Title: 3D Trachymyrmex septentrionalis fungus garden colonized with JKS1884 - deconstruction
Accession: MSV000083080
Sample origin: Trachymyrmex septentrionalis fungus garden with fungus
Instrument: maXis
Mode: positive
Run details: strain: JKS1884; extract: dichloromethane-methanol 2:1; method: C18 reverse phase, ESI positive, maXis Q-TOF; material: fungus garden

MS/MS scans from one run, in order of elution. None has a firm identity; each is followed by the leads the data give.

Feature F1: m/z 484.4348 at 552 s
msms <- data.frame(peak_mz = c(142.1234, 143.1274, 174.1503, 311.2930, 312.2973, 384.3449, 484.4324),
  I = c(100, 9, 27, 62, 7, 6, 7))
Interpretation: Ion formula C29H58NO4+; adduct and structure open. Class: Fatty Acyls. A better scan would help confirm this. Estimated probability 0.92.
Annotated peaks: 484.4324 C29H58NO4+ (precursor); 311.2930 C20H39O2+; 142.1234 C8H16NO+

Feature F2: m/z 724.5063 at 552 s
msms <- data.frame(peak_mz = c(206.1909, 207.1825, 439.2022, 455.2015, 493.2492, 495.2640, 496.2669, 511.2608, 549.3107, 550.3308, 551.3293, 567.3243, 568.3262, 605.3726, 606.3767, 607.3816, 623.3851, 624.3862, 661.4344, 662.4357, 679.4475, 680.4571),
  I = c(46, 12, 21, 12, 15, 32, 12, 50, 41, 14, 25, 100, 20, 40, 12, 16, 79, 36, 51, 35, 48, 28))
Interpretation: Precursor loses C2H7N to 679.4475.

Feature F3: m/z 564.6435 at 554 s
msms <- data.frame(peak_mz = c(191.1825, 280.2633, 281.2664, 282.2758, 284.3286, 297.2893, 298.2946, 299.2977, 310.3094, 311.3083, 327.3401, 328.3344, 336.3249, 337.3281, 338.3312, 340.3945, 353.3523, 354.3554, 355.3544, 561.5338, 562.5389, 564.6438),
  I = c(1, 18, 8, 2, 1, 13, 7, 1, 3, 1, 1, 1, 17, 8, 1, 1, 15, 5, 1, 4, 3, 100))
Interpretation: Best ion formula, uncertain: C39H82N+.

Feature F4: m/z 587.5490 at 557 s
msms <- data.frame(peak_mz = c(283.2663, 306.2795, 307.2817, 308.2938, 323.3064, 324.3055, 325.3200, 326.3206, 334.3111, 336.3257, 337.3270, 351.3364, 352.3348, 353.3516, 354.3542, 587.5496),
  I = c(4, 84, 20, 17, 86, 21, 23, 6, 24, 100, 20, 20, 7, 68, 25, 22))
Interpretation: Ion C38H71N2O2+, likely [M+H]+ of C38H70N2O2; structure open. Class: Fatty Acyls. Estimated probability 0.77.
Annotated peaks: 587.5496 C38H71N2O2+ (precursor); 353.3516 C22H45N2O+; 351.3364 C22H43N2O+; 336.3257 C22H42NO+; 334.3111 C22H40NO+; 325.3200 C20H41N2O+; 323.3064 C20H39N2O+; 308.2938 C20H38NO+; 306.2795 C20H36NO+

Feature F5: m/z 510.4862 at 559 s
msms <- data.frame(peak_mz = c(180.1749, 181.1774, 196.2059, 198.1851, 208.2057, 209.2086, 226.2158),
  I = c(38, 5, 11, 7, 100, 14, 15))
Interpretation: Probably Cer 32:1;O2, C32H63NO3, as [M+H]+. Estimated probability 0.72.
Annotated peaks: 226.2158 C14H28NO+; 208.2057 C14H26N+; 198.1851 C12H24NO+; 196.2059 C13H26N+; 180.1749 C12H22N+

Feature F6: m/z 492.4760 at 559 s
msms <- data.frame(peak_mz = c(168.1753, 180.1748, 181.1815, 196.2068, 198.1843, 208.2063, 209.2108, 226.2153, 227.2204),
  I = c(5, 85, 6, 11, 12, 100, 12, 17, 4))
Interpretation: A weak lead: Cer 32:1;O2, C32H63NO3, [M+H-H2O]+. Estimated probability 0.65.
Annotated peaks: 226.2153 C14H28NO+; 208.2063 C14H26N+; 198.1843 C12H24NO+; 196.2068 C13H26N+; 180.1748 C12H22N+; 168.1753 C11H22N+

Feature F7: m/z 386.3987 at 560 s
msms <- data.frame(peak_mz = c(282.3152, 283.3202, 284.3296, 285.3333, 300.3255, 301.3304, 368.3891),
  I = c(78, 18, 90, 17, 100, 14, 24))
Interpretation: Best ion formula, uncertain: C24H52NO2+. This ion alone may not settle the call. Estimated probability 0.85.
Annotated peaks: 368.3891 C24H50NO+ (loss of H2O); 300.3255 C19H42NO+ (loss of C5H10O); 284.3296 C19H42N+; 282.3152 C19H40N+

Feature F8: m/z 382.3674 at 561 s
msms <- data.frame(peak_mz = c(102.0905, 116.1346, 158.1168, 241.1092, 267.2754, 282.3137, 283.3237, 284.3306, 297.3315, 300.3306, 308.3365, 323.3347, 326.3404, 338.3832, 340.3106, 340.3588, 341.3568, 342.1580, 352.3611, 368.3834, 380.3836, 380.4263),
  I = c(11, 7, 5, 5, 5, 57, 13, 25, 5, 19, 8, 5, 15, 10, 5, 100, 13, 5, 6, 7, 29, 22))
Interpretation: Ion formula C24H48NO2+; adduct and structure open. A better scan would help confirm this. Estimated probability 0.97.
Annotated peaks: 340.3588 C22H46NO+ (loss of C2H2O); 326.3404 C21H44NO+ (loss of C3H4O); 284.3306 C19H42N+ (loss of C5H6O2); 158.1168 C8H16NO2+; 102.0905 C5H12NO+

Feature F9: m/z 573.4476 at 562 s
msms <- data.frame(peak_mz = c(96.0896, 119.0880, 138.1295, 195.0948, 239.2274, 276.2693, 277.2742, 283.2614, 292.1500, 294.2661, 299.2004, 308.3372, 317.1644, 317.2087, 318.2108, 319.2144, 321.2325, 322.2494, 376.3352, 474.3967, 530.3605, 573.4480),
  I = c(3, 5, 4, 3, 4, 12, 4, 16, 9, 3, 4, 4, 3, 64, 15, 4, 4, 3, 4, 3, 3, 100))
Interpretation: Best ion formula, uncertain: C36H61O5+. A better scan would help confirm this.

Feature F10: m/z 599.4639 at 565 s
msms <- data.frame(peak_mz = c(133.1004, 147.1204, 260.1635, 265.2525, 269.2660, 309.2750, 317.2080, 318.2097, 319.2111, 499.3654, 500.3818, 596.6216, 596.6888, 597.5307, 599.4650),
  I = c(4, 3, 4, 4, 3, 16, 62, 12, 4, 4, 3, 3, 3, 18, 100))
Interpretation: Best ion formula, uncertain: C38H63O5+. A better scan would help confirm this.

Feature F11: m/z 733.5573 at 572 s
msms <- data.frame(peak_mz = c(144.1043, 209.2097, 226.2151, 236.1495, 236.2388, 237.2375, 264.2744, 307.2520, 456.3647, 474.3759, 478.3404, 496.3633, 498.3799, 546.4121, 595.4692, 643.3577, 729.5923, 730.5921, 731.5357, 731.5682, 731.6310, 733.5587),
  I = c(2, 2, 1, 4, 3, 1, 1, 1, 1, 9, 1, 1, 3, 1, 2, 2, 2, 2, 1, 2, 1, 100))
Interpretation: Best ion formula, uncertain: C42H78NaO8+. This ion alone may not settle the call.

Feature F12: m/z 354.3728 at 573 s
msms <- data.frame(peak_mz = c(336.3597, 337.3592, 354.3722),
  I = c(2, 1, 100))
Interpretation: Best ion formula, uncertain: C23H48NO+. A better scan would help confirm this.

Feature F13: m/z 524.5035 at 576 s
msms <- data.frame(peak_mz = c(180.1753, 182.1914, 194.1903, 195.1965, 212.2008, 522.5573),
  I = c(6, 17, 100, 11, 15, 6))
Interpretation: Candidate ion formulas, none certain: C33H66NO3+ 0.42.

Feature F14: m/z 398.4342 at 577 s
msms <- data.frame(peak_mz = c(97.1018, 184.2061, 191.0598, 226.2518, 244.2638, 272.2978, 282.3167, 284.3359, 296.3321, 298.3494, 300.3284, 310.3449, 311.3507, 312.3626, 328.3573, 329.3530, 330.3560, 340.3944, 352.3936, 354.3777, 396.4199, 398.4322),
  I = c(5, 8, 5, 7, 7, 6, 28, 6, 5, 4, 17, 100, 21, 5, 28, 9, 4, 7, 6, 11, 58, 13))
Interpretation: Best ion formula, uncertain: C26H56NO+. A better scan would help confirm this.

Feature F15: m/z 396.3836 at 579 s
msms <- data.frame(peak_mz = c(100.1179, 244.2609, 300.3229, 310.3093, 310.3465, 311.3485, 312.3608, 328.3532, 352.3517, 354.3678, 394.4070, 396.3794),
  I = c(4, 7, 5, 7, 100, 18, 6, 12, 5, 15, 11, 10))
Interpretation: Best ion formula, uncertain: C25H50NO2+. A better scan would help confirm this. Estimated probability 0.86.
Annotated peaks: 396.3794 C25H50NO2+ (precursor); 312.3608 C21H46N+ (loss of C4H4O2); 310.3465 C21H44N+ (loss of C4H6O2); 310.3093 C20H40NO+ (loss of C5H10O)

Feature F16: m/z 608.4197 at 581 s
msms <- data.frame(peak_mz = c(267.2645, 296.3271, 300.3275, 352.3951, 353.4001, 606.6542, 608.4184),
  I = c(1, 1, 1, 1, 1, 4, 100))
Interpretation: Best ion formula, uncertain: C36H60NNaO3P+. This ion alone may not settle the call.

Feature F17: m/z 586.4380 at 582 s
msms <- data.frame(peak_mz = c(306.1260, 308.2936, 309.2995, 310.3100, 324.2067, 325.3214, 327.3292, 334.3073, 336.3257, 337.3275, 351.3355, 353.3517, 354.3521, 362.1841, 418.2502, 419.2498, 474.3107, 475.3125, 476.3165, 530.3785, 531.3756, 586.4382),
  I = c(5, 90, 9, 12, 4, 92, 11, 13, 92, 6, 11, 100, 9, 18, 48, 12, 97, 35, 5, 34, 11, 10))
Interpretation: Best ion formula, uncertain: C36H61NO3P+. A better scan would help confirm this.

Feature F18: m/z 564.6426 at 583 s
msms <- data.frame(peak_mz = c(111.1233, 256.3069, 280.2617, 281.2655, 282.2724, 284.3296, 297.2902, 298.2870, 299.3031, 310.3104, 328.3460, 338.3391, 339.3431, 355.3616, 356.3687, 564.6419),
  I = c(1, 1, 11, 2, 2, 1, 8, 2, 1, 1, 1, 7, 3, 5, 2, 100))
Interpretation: Best ion formula, uncertain: C39H82N+. A better scan would help confirm this.

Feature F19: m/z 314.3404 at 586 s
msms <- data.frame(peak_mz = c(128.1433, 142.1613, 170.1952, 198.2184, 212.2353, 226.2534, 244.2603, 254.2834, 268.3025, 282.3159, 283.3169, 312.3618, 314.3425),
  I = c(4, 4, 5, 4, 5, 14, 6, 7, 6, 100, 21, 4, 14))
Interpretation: Candidate ion formulas, none certain: C20H44NO+ 0.48.

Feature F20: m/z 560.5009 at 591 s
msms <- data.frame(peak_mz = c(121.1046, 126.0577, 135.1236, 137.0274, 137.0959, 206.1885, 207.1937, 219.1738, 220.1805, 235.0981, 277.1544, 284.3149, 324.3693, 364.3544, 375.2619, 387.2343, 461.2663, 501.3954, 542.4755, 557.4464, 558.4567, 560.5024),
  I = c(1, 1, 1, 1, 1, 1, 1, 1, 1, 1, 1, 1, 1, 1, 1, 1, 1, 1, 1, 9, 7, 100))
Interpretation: Ion formula C34H67NNaO3+; adduct and structure open. This ion alone may not settle the call.

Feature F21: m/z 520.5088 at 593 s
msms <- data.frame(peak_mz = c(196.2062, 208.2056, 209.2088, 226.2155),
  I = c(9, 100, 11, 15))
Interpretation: Probably Cer 34:1;O2, C34H67NO3, as [M+H-H2O]+. Estimated probability 0.78.
Annotated peaks: 226.2155 C14H28NO+; 208.2056 C14H26N+; 196.2062 C13H26N+

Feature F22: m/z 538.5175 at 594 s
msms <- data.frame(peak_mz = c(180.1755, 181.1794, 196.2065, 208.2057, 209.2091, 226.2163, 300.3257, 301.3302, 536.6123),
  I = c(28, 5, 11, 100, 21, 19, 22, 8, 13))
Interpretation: A weak lead: Cer 34:1;O2, C34H67NO3, [M+H]+. Estimated probability 0.66.
Annotated peaks: 300.3257 C19H42NO+; 226.2163 C14H28NO+; 208.2057 C14H26N+; 196.2065 C13H26N+; 180.1755 C12H22N+
